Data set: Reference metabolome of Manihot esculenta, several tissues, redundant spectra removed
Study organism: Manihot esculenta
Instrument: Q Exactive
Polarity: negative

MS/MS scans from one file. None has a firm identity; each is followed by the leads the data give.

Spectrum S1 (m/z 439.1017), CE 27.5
59.0139 (56, C2H3O2-), 71.0138 (39), 96.9600 (344), 96.9691 (44, CH2ClO3-), 167.0349 (999, C8H7O4-), 182.0585 (331, C9H10O4-•), 226.0484 (758, C10H10O6-•), 241.0719 (851, C11H13O6- loss of C6H11ClO5), 403.1246 (292, C17H23O11- loss of HCl)
Interpretation: Best ion formula, uncertain: C17H24ClO11-.

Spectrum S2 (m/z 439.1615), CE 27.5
84.9512 (165), 96.9601 (393), 149.0245 (385, C8H5O3-), 150.0323 (949, C8H6O3-•), 165.0193 (440, C8H5O4-), 165.0557 (679, C9H9O3-), 180.0429 (349, C9H8O4-•), 195.0664 (999, C10H11O4-), 379.1612 (272), 391.1400 (187, C20H23O8- loss of CH4O2)
Interpretation: Tentatively COc1cc(C(O)C(CO)Oc2c(OC)cc(C(O)C(O)CO)cc2OC)ccc1O (C21H28O10, [M-H]-).
Structure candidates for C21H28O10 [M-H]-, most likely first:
  COc1cc(C(O)C(CO)Oc2c(OC)cc(C(O)C(O)CO)cc2OC)ccc1O, p=0.62
  not listed, p=0.38

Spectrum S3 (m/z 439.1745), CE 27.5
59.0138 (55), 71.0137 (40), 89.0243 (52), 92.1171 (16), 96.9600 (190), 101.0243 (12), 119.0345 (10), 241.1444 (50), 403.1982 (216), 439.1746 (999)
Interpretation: Precursor loses HCl to 403.1982. By mass alone: 101.0243 C4H5O3-, 89.0243 C3H5O3-, 71.0137 C3H3O2-, 59.0138 C2H3O2-. No formula scored well. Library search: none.

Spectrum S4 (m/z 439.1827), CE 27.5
59.0138 (267, C2H3O2-), 71.0138 (460, C3H3O2-), 73.0295 (193, C3H5O2-), 85.0295 (190, C4H5O2-), 96.9601 (426), 101.0244 (307, C4H5O3-), 113.0245 (187, C5H5O3-), 161.0454 (212, C6H9O5-), 247.1188 (190, C11H19O6- loss of C7H12O6), 379.1611 (999, C16H27O10- loss of C2H4O2)
Interpretation: C18H31O12-; most likely C16H28O10 as [M+CH3COO]-. No structure assigned.

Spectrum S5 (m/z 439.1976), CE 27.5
59.0139 (200, C2H3O2-), 61.9883 (42), 71.0138 (116, C3H3O2-), 85.0294 (49, C4H5O2-), 89.0244 (52, C3H5O3-), 96.9600 (188), 101.0244 (68, C4H5O3-), 113.0244 (36, C5H5O3-), 277.1436 (45, C16H21O4- loss of C6H10O5), 439.1977 (999, C22H31O9- precursor)
Interpretation: Best ion formula, uncertain: C22H31O9-.

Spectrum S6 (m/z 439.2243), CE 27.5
82.0298 (128, C4H4NO-), 84.0456 (123, C4H6NO-), 112.0768 (999, C6H10NO-), 183.0810 (66, C13H11O-), 185.0968 (97, C13H13O-), 199.1128 (140, C14H15O-), 284.1654 (124, C18H22NO2- loss of C7H9NO3), 297.1739 (104, C19H23NO2-•), 326.1767 (185, C20H24NO3- loss of C5H7NO2), 344.1870 (417, C20H26NO4- loss of C5H5NO)
Interpretation: Best ion formula, uncertain: C25H31N2O5-.
Structure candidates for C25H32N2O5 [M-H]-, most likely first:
  Ifetroban, CCCCCNC(=O)c1coc(C2C3CCC(O3)C2Cc2ccccc2CCC(=O)O)n1, p=0.47
  CCC(C)C(NC(=O)N1CCc2cc(OC)c(OC)cc2C1c1ccccc1)C(=O)OC, p=0.04
  not listed, p=0.49

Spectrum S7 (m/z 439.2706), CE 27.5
59.0139 (73, C2H3O2-), 71.0138 (92, C3H3O2-), 73.0295 (101, C3H5O2-), 85.0296 (73, C4H5O2-), 101.0244 (361, C4H5O3-), 113.0245 (60, C5H5O3-), 131.0352 (33), 161.0456 (132, C6H9O5-), 162.8390 (75), 277.2174 (999, C18H29O2- loss of C6H10O5)
Interpretation: C24H39O7-; most likely C24H40O7 as [M-H]-. No structure assigned.

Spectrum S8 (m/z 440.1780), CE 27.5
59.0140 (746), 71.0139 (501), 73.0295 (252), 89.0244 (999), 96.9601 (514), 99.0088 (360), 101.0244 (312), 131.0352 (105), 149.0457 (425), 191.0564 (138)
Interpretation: By mass alone: 101.0244 C4H5O3-, 99.0088 C4H3O3-, 89.0244 C3H5O3-, 73.0295 C3H5O2-, 71.0139 C3H3O2-, 59.0140 C2H3O2-. Formula candidates: C18H34NO7S2- (89% of fragment height). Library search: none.

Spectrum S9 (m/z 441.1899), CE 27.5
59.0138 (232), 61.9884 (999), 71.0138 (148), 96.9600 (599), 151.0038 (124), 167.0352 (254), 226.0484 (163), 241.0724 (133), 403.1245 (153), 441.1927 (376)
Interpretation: By mass alone: 71.0138 C3H3O2-, 59.0138 C2H3O2-. No formula scored well. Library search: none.

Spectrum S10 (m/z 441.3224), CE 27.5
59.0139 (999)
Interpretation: By mass alone: 59.0139 C2H3O2-. Formula candidates: C25H45O6- (58% of fragment height). If right, neutral C25H46O6, [M-H]-. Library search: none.

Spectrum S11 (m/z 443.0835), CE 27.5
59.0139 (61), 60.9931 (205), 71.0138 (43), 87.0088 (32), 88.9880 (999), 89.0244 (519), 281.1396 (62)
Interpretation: By mass alone: 89.0244 C3H5O3-, 59.0139 C2H3O2-. Formula candidates: C22H20ClN2O4S- (90% of fragment height). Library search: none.

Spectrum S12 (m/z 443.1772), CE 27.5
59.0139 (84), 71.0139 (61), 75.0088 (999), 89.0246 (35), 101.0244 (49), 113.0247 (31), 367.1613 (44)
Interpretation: Formula candidates: C17H31O13- (97% of fragment height). If right, neutral C16H30O11, [M+HCOO]-. Under C17H31O13-: assigned ions: 367.1613 C15H27O10-, 101.0244 C4H5O3-, 75.0088 C2H3O3-, 71.0139 C3H3O2-, 59.0139 C2H3O2-. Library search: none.

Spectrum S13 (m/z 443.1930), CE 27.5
71.0138 (150, C3H3O2-), 87.0088 (102, C3H3O3-), 101.0244 (158, C4H5O3-), 123.0816 (190, C8H11O-), 125.0607 (96, C7H9O2-), 171.1180 (205, C13H15-), 237.1498 (218, C14H21O3-), 281.1397 (999, C15H21O5- loss of C6H10O5), 305.1400 (151, C17H21O5- loss of C4H10O5), 323.1507 (105, C17H23O6- loss of C4H8O4)
Interpretation: [M-H]- of C21H32O10; probably CC(C=CC1(O)C2(C)COC1(C)CC(O)C2)=CC(=O)OC1OC(CO)C(O)C(O)C1O or a near isomer. Likely class: Prenol lipids.
Structure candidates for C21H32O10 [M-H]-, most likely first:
  CC(C=CC1(O)C2(C)COC1(C)CC(O)C2)=CC(=O)OC1OC(CO)C(O)C(O)C1O, p=0.33
  dihydrophaseic acid 4-O-glucoside, CC(C=CC1(O)C2(C)COC1(C)CC(OC1OC(CO)C(O)C(O)C1O)C2)=CC(=O)O, p=0.04
  not listed, p=0.63

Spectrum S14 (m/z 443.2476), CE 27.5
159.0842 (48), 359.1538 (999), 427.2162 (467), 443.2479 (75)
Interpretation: Formula candidates: C23H39O6S- (84% of fragment height). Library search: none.

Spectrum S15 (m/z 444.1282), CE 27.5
59.0139 (644, C2H3O2-), 61.9883 (765), 71.0138 (587, C3H3O2-), 89.0244 (527, C3H5O3-), 96.9601 (360), 101.0241 (340, C4H5O3-), 113.0245 (359, C5H5O3-), 164.0720 (308, C9H10NO2-), 408.1514 (997, C16H26NO11- loss of HCl), 444.1277 (999, C16H27ClNO11- precursor)
Interpretation: Best ion formula, uncertain: C16H27ClNO11-.

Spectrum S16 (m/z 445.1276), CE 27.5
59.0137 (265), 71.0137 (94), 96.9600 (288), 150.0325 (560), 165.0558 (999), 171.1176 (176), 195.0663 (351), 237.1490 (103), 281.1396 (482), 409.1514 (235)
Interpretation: Precursor loses HCl to 409.1514. By mass alone: 171.1176 C13H15-, 71.0137 C3H3O2-, 59.0137 C2H3O2-. Formula candidates: C18H25N2O9S- (85% of fragment height). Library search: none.

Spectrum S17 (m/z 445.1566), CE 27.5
59.0139 (273, C2H3O2-), 71.0139 (116, C3H3O2-), 85.0295 (156, C4H5O2-), 89.0244 (179, C3H5O3-), 101.0244 (99, C4H5O3-), 103.0401 (251, C4H7O3-), 113.0245 (62, C5H5O3-), 119.0349 (84, C4H7O4-), 265.0929 (999, C10H17O8- loss of C6H12O6)
Interpretation: Best ion formula, uncertain: C16H29O14-.

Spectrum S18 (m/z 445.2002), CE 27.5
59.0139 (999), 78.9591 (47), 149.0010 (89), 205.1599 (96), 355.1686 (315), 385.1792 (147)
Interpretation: Precursor loses C2H4O2 to 385.1792. Formula candidates: C21H34O8P- (96% of fragment height). If right, neutral C21H35O8P, [M-H]-. Under C21H34O8P-: fragments: 385.1792 C19H30O6P-, 355.1686 C18H28O5P-, 205.1599 C14H21O-, 149.0010 C4H6O4P-, 78.9591 O3P-, 59.0139 C2H3O2-. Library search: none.

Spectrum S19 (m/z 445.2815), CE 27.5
59.0139 (999, C2H3O2-), 61.9883 (93), 293.2132 (60), 311.2232 (895, C18H31O4- loss of C5H10O4), 385.2601 (77, C21H37O6- loss of C2H4O2)
Interpretation: Best ion formula, uncertain: C23H41O8-.

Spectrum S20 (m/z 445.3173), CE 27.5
59.0139 (114, C2H3O2-), 87.0086 (999, C3H3O3-), 283.2650 (31)
Interpretation: Best ion formula, uncertain: C24H45O7-.

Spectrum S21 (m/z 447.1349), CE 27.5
78.9590 (460, O3P-), 96.9695 (31, H2O4P-), 149.0009 (259, C4H6O4P-), 152.9963 (20, C3H6O5P-), 158.9255 (17), 179.0111 (28, C5H8O5P-), 205.1596 (28, C14H21O-), 431.1035 (38, C18H25O8P2- loss of CH4), 447.1348 (999, C19H29O8P2- precursor)
Interpretation: Best ion formula, uncertain: C19H29O8P2-.
Structure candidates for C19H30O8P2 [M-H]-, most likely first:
  CC(C)(C)c1ccc(OP2(=O)OCC3(COP(=O)(O)OC3)CO2)c(C(C)(C)C)c1, p=0.47
  not listed, p=0.53

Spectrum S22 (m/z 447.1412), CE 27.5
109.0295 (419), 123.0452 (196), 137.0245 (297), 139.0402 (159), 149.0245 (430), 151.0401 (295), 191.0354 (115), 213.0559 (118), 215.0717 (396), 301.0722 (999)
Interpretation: By mass alone: 139.0402 C7H7O3-, 123.0452 C7H7O2-, 109.0295 C6H5O2-. Formula candidates: C21H23N2O9- (96% of fragment height). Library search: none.

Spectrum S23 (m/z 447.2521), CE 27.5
78.9590 (60, O3P-), 110.9854 (47, CH4O4P-), 185.0222 (31), 279.2329 (999, C18H31O2- loss of C4H9O5P), 447.2526 (77, C22H40O7P- precursor)
Interpretation: [M-H]- of C22H41O7P; a weak lead is CCCCCC=CCC=CCCCCCCCC(=O)OCC(O)COP(=O)(O)OC or something close to it. Likely class: Glycerophospholipids.
Structure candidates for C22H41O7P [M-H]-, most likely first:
  CCCCCC=CCC=CCCCCCCCC(=O)OCC(O)COP(=O)(O)OC, p=0.56
  CCCCCC=CCC=CCCCCCCCC(=O)OC(CO)COP(=O)(O)OC (in silico), p=0.06
  not listed, p=0.38

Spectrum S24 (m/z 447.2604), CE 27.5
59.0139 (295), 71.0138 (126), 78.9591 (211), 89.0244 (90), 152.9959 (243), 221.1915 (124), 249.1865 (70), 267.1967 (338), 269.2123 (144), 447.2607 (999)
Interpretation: Precursor loses C6H12O6 to 267.1967. By mass alone: 89.0244 C3H5O3-, 71.0138 C3H3O2-, 59.0139 C2H3O2-. No formula scored well. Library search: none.

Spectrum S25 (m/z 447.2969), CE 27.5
59.0138 (999, C2H3O2-), 71.0138 (896, C3H3O2-), 85.0296 (64, C4H5O2-), 89.0243 (957, C3H5O3-), 101.0244 (206, C4H5O3-), 113.0243 (172, C5H5O3-), 119.0349 (115, C4H7O4-), 179.0563 (154, C6H11O6-), 267.2329 (384, C17H31O2- loss of C6H12O6), 349.2347 (35)
Interpretation: Best ion formula, uncertain: C23H43O8-.

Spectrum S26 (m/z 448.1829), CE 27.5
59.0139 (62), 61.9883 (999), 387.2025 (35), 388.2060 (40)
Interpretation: By mass alone: 59.0139 C2H3O2-. Formula candidates: C19H30NO11- (81% of fragment height). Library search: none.

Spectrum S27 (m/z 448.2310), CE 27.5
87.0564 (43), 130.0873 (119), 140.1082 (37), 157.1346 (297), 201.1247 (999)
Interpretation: By mass alone: 157.1346 C8H17N2O-, 130.0873 C6H12NO2-. Formula candidates: C19H34N3O9- (96% of fragment height). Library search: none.

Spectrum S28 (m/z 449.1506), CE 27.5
62.9642 (258), 78.9590 (629, O3P-), 80.9747 (343, H2O3P-), 149.0010 (222, C4H6O4P-), 179.0116 (21), 205.1599 (153, C14H21O-), 242.9830 (61, C5H9O7P2-), 355.1686 (259, C18H28O5P- loss of CH3O3P), 385.1792 (295), 449.1506 (999, C19H31O8P2- precursor)
Interpretation: C19H31O8P2-; most likely C19H32O8P2 as [M-H]-. No structure assigned.

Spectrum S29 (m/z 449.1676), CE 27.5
59.0139 (854, C2H3O2-), 61.9884 (122), 71.0139 (409, C3H3O2-), 73.0294 (172, C3H5O2-), 89.0244 (999, C3H5O3-), 96.9601 (783), 99.0088 (268, C4H3O3-), 101.0244 (259, C4H5O3-), 149.0457 (427, C5H9O5-), 191.0562 (107, C7H11O6-)
Interpretation: Best ion formula, uncertain: C19H29O12-.

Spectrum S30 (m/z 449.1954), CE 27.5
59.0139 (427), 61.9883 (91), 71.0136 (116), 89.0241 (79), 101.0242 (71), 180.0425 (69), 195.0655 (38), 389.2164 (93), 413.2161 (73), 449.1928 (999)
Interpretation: Formula candidates: C19H33N2O8S- (90% of fragment height). Under C19H33N2O8S-: peaks explained: 389.2164 C19H33O8-, 195.0655 C10H11O4-, 101.0242 C4H5O3-, 89.0241 C3H5O3-, 71.0136 C3H3O2-, 59.0139 C2H3O2-. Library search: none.

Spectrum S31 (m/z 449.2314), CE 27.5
61.9883 (76), 78.9590 (578, O3P-), 96.9696 (68, H2O4P-), 152.9959 (999, C3H6O5P-), 171.0069 (34), 449.2312 (160, C21H38O8P- precursor)
Interpretation: Tentatively the lipid LPA 18:2;O (C21H39O8P, [M-H]-).

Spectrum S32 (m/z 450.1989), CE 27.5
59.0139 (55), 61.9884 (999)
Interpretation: By mass alone: 59.0139 C2H3O2-. Formula candidates: C19H32NO11- (87% of fragment height). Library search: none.

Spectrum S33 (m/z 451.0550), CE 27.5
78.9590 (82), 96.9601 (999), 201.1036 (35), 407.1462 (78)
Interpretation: Formula candidates: C20H20ClN2O4S2- (83% of fragment height). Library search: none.

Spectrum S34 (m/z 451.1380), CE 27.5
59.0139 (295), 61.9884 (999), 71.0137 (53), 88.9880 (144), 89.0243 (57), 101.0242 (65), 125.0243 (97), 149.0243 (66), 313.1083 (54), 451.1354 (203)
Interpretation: By mass alone: 125.0243 C6H5O3-, 101.0242 C4H5O3-, 89.0243 C3H5O3-, 71.0137 C3H3O2-, 59.0139 C2H3O2-. Formula candidates: C19H24N4O7P- (96% of fragment height). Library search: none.
